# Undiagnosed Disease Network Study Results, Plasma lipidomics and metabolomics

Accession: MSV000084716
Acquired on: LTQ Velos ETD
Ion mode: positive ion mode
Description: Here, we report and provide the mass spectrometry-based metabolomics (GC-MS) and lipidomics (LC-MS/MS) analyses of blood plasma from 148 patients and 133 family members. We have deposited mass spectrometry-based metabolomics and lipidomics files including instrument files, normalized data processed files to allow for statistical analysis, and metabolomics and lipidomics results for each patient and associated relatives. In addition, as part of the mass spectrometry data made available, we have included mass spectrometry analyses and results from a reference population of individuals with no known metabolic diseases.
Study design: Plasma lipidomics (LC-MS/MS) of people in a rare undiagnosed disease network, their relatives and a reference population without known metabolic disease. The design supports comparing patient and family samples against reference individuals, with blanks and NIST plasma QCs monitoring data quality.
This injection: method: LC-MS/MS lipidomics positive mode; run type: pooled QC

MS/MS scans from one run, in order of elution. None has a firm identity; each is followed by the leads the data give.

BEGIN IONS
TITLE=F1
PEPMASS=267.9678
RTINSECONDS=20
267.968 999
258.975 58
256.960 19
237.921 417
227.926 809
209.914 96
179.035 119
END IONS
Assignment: Likely inorganic or metal-containing ion.

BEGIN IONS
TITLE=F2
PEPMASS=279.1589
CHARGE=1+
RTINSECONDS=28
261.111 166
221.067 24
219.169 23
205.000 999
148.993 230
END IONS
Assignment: Ion formula C16H23O4+; adduct and structure open. A better scan would help confirm this. Much of the strong signal is not assigned to this ion.

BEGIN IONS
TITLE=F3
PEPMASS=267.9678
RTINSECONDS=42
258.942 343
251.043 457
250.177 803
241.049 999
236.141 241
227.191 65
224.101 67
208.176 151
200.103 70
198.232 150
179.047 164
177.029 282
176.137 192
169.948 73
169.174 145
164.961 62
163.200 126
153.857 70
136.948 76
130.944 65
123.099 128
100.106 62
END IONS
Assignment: Likely inorganic or metal-containing ion. A better scan would help confirm this.

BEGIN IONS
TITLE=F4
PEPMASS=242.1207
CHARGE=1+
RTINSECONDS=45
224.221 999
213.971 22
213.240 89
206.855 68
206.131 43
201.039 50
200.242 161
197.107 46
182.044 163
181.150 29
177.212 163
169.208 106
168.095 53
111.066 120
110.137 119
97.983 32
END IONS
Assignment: Tentative composition C12H20NO2S+. A better scan would help confirm this. Much of the strong signal is not assigned to this ion.

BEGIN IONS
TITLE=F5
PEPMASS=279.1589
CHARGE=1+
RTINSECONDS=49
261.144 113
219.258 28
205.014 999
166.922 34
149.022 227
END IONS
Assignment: Ion formula C16H23O4+; adduct and structure open. A better scan would help confirm this. Much of the strong signal is not assigned to this ion.

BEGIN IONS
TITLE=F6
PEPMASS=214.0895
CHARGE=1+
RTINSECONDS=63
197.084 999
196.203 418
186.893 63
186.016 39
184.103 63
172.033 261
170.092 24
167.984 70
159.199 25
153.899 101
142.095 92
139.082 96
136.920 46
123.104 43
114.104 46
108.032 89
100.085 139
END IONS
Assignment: Tentative composition C10H16NO2S+. A better scan would help confirm this. Much of the strong signal is not assigned to this ion.

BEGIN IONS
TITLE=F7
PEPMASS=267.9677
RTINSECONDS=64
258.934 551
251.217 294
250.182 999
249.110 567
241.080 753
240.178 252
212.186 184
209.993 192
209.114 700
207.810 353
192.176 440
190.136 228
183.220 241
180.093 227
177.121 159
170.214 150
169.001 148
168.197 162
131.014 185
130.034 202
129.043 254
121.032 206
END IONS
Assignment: Likely inorganic or metal-containing ion. A better scan would help confirm this.

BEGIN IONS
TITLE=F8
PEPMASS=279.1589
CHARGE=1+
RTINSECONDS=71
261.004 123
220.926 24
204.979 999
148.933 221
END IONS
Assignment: Tentative composition C16H23O4+. A better scan would help confirm this. Much of the strong signal is not assigned to this ion.

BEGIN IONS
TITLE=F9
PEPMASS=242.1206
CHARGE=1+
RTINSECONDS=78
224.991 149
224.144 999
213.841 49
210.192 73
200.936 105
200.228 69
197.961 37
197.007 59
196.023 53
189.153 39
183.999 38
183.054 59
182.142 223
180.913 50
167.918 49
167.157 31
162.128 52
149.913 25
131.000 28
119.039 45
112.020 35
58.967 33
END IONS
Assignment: Tentative composition C12H20NO2S+. A better scan would help confirm this. Much of the strong signal is not assigned to this ion.

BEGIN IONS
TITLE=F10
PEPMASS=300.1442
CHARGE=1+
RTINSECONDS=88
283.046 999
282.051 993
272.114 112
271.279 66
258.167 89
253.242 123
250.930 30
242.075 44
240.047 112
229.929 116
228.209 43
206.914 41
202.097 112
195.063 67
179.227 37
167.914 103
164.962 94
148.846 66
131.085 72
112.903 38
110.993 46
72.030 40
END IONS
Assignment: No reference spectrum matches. No formula scored well. Precursor loses C2H4 to 272.114. Small ions: 131.085 C10H11+.

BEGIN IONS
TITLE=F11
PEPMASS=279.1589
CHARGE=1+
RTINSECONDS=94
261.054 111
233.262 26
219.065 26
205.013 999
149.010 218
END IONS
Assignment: Ion formula C16H23O4+; adduct and structure open. A better scan would help confirm this. Much of the strong signal is not assigned to this ion.

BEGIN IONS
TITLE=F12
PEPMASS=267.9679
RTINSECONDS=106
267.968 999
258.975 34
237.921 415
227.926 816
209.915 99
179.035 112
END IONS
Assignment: Likely inorganic or metal-containing ion.

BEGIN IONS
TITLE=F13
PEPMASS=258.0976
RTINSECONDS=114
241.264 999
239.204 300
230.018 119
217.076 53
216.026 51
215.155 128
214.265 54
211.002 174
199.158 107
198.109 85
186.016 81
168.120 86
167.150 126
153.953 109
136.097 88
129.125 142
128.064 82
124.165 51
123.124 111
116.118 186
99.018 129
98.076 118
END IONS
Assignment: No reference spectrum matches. No formula scored well. Small ions: 136.097 C5H14NO3+.

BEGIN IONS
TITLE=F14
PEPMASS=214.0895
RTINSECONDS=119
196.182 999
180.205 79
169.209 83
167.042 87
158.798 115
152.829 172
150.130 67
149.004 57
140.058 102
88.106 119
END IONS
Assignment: Tentative composition C10H16NO2S+. A better scan would help confirm this. Much of the strong signal is not assigned to this ion.

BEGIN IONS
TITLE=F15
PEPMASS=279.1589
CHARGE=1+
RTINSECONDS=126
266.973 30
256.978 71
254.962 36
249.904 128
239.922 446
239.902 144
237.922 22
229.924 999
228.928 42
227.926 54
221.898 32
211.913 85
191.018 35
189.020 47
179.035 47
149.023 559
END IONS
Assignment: Tentative composition C16H23O4+. Much of the strong signal is not assigned to this ion.

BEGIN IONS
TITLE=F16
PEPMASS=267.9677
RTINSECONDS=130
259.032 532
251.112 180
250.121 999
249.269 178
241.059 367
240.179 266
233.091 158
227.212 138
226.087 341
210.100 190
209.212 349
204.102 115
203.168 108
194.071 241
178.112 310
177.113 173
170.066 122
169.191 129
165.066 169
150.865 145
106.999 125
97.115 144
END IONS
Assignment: Likely inorganic or metal-containing ion. A better scan would help confirm this.

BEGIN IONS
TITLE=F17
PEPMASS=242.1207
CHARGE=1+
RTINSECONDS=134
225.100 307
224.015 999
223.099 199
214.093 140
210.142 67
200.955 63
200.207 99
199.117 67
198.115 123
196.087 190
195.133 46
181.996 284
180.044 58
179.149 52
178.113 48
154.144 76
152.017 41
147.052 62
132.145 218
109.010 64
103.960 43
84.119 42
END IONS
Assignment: Tentative composition C12H20NO2S+. A better scan would help confirm this. Much of the strong signal is not assigned to this ion.

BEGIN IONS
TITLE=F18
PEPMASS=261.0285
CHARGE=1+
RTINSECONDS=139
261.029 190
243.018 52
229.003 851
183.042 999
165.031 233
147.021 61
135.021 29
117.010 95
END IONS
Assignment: Likely metal adduct ion.

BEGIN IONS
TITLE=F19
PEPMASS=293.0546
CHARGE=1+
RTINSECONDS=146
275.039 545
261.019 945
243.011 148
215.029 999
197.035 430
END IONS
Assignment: Likely inorganic or metal-containing ion. A better scan would help confirm this.

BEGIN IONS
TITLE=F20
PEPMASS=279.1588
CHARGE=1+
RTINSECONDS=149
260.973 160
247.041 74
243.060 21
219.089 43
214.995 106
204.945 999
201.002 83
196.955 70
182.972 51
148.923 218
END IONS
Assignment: Ion formula C16H23O4+; adduct and structure open. A better scan would help confirm this. Much of the strong signal is not assigned to this ion.

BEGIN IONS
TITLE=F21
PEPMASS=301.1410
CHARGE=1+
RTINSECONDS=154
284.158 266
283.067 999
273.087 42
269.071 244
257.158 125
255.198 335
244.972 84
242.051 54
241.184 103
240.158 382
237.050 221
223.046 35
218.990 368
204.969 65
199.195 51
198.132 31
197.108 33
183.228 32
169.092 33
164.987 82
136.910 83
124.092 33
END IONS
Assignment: Tentative composition C16H22NaO4+. A better scan would help confirm this. Much of the strong signal is not assigned to this ion.

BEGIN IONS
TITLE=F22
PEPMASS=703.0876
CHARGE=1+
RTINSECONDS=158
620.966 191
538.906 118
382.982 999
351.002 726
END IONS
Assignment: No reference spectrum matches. Ranked ion formulas (unconfirmed): C21H29N4O19P2+ 0.17.
